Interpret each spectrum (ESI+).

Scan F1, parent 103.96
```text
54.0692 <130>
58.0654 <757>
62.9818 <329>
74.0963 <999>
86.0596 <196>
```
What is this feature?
Formula: undetermined. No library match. Elutes at 3.0 min.

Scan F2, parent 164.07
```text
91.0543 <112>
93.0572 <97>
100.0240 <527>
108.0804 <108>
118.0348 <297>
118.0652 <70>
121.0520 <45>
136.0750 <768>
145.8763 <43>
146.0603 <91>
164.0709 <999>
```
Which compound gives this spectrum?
Low-mass fragments fit 118.0652 C8H8N+, 108.0804 C7H10N+, 91.0543 C7H7+. Formula: undetermined. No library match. Elutes at 3.1 min.

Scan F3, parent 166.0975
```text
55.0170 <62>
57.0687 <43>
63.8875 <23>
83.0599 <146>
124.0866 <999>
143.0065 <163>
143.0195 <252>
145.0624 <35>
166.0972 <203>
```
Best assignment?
Low-mass fragments fit 124.0866 C6H10N3+, 83.0599 C4H7N2+. Formula: undetermined. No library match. Elutes at 3.3 min.

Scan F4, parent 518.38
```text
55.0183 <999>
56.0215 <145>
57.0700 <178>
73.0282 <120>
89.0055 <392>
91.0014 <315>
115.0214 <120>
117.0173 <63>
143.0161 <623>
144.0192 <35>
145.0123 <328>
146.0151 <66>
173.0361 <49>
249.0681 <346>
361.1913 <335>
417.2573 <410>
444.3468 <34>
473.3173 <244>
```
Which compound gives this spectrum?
Low-mass fragments fit 73.0282 C3H5O2+, 57.0700 C4H9+, 55.0183 C3H3O+. Formula: undetermined. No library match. Elutes at 3.4 min.

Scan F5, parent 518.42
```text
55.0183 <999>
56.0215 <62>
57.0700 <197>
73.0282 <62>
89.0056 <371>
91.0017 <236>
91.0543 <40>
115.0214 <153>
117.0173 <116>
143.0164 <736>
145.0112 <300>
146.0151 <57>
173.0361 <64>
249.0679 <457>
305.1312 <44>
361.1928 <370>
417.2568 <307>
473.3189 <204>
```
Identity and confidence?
Low-mass fragments fit 73.0282 C3H5O2+, 57.0700 C4H9+, 55.0183 C3H3O+. Formula: undetermined. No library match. Elutes at 3.4 min.

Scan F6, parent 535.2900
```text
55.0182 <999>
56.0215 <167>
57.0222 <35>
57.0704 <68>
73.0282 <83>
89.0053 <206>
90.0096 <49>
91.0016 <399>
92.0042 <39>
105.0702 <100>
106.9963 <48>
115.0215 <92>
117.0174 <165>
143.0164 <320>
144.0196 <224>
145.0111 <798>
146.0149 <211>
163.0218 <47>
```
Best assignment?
Low-mass fragments fit 105.0702 C8H9+, 73.0282 C3H5O2+, 57.0704 C4H9+, 55.0182 C3H3O+. Formula: undetermined. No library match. Elutes at 3.5 min.

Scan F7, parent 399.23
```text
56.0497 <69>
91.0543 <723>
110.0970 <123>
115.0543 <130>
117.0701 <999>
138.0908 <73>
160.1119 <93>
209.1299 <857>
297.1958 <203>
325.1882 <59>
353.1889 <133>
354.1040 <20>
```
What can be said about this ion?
Low-mass fragments fit 160.1119 C11H14N+, 117.0701 C9H9+, 115.0543 C9H7+, 110.0970 C7H12N+, 91.0543 C7H7+, 56.0497 C3H6N+. Formula: undetermined. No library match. Elutes at 3.6 min.

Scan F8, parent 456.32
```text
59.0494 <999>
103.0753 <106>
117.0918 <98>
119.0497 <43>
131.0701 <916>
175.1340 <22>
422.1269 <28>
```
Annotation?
Low-mass fragments fit 131.0701 C6H11O3+, 103.0753 C5H11O2+, 59.0494 C3H7O+. Formula: undetermined. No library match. Elutes at 3.7 min.

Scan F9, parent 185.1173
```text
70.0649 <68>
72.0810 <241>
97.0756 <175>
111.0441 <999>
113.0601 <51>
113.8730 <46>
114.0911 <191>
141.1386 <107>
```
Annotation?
Low-mass fragments fit 114.0911 C6H12NO+, 113.0601 C6H9O2+, 111.0441 C6H7O2+. Formula: undetermined. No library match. Elutes at 3.7 min.

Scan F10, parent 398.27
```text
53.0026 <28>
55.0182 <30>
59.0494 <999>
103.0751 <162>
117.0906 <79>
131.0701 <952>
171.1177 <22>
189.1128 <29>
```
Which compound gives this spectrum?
Low-mass fragments fit 131.0701 C6H11O3+, 103.0751 C5H11O2+, 59.0494 C3H7O+. Formula: undetermined. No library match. Elutes at 3.8 min.

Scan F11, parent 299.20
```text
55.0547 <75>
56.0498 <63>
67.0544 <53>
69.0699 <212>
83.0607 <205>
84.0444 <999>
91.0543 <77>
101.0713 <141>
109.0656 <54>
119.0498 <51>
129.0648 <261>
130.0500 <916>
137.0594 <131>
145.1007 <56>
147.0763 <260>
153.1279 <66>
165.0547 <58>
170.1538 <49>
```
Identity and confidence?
Low-mass fragments fit 153.1279 C10H17O+, 145.1007 C11H13+, 91.0543 C7H7+, 84.0444 C4H6NO+, 83.0607 C4H7N2+, 69.0699 C5H9+, 67.0544 C5H7+, 56.0498 C3H6N+, 55.0547 C4H7+. Formula: undetermined. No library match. Elutes at 3.8 min.

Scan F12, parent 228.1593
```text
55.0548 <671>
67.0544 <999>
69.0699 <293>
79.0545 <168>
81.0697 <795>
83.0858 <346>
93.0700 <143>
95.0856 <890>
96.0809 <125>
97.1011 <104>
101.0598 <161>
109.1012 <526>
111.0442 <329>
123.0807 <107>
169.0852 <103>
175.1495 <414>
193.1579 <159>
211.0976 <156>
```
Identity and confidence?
Low-mass fragments fit 123.0807 C8H11O+, 111.0442 C6H7O2+, 109.1012 C8H13+, 101.0598 C5H9O2+, 97.1011 C7H13+, 96.0809 C6H10N+, 95.0856 C7H11+, 93.0700 C7H9+, 83.0858 C6H11+, 81.0697 C6H9+, 79.0545 C6H7+, 69.0699 C5H9+, 67.0544 C5H7+, 55.0548 C4H7+. Formula: undetermined. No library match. Elutes at 3.8 min.

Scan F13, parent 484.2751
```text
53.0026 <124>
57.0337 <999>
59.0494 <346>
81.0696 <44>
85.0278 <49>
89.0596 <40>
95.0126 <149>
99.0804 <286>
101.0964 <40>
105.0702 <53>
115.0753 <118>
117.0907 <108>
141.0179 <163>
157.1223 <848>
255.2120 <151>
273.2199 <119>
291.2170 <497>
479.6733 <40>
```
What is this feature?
Low-mass fragments fit 157.1223 C9H17O2+, 117.0907 C6H13O2+, 115.0753 C6H11O2+, 105.0702 C8H9+, 99.0804 C6H11O+, 95.0126 C5H3O2+, 59.0494 C3H7O+, 57.0337 C3H5O+. Formula: undetermined. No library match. Elutes at 3.9 min.

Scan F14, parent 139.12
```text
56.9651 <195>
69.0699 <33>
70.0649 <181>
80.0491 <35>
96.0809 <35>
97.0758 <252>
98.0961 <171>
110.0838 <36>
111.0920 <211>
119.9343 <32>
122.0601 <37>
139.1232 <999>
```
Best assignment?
The ion at 70.0649 would be the monomer if this is a proton-bound dimer. Formula: undetermined. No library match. Elutes at 3.9 min.

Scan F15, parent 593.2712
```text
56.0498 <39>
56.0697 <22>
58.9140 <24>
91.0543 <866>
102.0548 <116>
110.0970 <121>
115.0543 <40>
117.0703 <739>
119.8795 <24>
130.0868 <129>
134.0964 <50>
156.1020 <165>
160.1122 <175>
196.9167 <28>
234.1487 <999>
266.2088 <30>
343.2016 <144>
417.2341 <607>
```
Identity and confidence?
Low-mass fragments fit 160.1122 C11H14N+, 156.1020 C8H14NO2+, 134.0964 C9H12N+, 130.0868 C6H12NO2+, 117.0703 C9H9+, 110.0970 C7H12N+, 102.0548 C4H8NO2+, 91.0543 C7H7+. Formula: undetermined. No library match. Elutes at 3.9 min.

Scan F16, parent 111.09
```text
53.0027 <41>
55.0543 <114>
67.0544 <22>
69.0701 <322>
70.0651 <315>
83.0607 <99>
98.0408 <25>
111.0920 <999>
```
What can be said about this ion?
Low-mass fragments fit 70.0651 C4H8N+, 69.0701 C5H9+, 67.0544 C5H7+, 55.0543 C4H7+. Formula: undetermined. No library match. Elutes at 3.9 min.

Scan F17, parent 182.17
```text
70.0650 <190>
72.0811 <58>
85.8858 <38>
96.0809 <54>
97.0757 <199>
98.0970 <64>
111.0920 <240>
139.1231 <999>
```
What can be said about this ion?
Formula: undetermined. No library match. Elutes at 3.9 min.

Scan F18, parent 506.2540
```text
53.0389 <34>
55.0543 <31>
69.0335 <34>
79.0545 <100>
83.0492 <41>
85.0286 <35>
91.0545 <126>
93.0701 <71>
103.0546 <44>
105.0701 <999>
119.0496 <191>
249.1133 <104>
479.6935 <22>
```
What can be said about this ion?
Low-mass fragments fit 105.0701 C8H9+, 93.0701 C7H9+, 91.0545 C7H7+, 79.0545 C6H7+. Formula: undetermined. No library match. Elutes at 3.9 min.

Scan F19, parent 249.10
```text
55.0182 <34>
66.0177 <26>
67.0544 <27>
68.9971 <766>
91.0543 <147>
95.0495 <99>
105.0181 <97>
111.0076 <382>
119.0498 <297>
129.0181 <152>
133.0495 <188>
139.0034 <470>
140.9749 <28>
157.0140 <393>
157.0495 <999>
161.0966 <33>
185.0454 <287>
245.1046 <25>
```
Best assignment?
Low-mass fragments fit 95.0495 C6H7O+, 91.0543 C7H7+. Formula: undetermined. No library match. Elutes at 4.0 min.

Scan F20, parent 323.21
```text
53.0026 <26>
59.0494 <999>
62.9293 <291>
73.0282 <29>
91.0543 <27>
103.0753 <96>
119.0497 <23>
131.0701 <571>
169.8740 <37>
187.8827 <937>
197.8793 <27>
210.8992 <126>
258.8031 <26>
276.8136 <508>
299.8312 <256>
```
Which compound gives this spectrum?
Low-mass fragments fit 131.0701 C6H11O3+, 103.0753 C5H11O2+, 59.0494 C3H7O+. Formula: undetermined. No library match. Elutes at 4.0 min.

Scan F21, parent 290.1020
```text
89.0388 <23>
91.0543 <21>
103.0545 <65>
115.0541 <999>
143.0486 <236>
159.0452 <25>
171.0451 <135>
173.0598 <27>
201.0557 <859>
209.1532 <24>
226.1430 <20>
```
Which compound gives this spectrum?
Low-mass fragments fit 115.0541 C9H7+, 103.0545 C8H7+. Formula: undetermined. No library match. Elutes at 4.0 min.

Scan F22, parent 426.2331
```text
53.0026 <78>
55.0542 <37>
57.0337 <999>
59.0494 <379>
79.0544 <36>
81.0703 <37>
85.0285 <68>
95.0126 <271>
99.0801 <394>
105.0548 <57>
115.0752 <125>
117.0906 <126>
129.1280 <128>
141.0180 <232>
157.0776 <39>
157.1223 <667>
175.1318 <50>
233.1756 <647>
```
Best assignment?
Low-mass fragments fit 157.1223 C9H17O2+, 129.1280 C8H17O+, 115.0752 C6H11O2+, 105.0548 C4H9O3+, 99.0801 C6H11O+, 95.0126 C5H3O2+, 85.0285 C4H5O2+, 59.0494 C3H7O+, 57.0337 C3H5O+. Formula: undetermined. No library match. Elutes at 4.1 min.

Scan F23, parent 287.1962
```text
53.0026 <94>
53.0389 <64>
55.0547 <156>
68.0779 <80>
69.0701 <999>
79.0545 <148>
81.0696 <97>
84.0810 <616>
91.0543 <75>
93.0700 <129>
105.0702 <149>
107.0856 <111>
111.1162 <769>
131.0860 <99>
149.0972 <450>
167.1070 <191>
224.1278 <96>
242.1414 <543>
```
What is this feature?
Low-mass fragments fit 167.1070 C10H15O2+, 107.0856 C8H11+, 93.0700 C7H9+, 84.0810 C5H10N+, 81.0696 C6H9+, 79.0545 C6H7+, 69.0701 C5H9+, 55.0547 C4H7+, 53.0389 C4H5+. Formula: undetermined. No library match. Elutes at 4.1 min.

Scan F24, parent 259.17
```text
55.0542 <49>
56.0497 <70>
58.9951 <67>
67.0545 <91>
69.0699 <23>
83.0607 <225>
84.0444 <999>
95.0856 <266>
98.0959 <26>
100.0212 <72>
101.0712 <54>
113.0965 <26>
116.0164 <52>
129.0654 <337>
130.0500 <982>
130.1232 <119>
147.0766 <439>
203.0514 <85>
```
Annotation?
Low-mass fragments fit 95.0856 C7H11+, 83.0607 C4H7N2+, 67.0545 C5H7+, 56.0497 C3H6N+. Formula: undetermined. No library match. Elutes at 4.1 min.

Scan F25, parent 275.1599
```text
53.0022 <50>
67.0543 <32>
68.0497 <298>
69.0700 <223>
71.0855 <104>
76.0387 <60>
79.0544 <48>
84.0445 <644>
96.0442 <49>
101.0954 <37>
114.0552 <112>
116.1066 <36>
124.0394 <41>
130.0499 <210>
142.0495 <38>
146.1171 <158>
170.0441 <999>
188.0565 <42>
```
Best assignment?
Low-mass fragments fit 130.0499 C5H8NO3+, 114.0552 C5H8NO2+, 84.0445 C4H6NO+, 71.0855 C5H11+, 69.0700 C5H9+, 68.0497 C4H6N+. Formula: undetermined. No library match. Elutes at 4.1 min.

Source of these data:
Source: Homo sapiens
Acquired on: Q Exactive
Preparation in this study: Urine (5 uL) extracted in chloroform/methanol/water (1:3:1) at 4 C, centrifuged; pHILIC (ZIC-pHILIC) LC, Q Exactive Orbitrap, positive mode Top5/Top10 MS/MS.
Sample metadata: extract: chloroform/methanol/water (1:3:1); material: urine; smoking: NonSmoker; clinical group: resistant hypertension patients; method: pHILIC, Q Exactive, positive mode MS/MS
Dataset: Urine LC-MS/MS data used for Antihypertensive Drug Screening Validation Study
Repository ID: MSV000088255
